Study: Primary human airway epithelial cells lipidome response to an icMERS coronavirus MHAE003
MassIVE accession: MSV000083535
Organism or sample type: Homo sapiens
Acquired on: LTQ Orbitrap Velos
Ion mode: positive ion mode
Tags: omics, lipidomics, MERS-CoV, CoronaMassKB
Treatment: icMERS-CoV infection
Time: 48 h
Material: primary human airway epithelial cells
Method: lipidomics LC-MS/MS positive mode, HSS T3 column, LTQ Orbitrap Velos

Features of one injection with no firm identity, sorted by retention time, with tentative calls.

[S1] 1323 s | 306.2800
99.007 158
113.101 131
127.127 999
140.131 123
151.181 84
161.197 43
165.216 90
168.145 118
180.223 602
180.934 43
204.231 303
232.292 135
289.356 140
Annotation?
Composition C20H36NO+; not identified further. A better scan would help confirm this. Some main peaks are unassigned, so the spectrum may be mixed.

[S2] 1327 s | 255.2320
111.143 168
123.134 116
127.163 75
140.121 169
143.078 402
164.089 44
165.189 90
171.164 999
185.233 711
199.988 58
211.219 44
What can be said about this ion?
Best ion formula, uncertain: C16H31O2+. Some main peaks are unassigned, so the spectrum may be mixed.

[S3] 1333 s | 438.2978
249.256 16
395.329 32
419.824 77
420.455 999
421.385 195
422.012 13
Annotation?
Composition C21H45NO6P+; not identified further. A better scan would help confirm this. Some main peaks are unassigned, so the spectrum may be mixed.
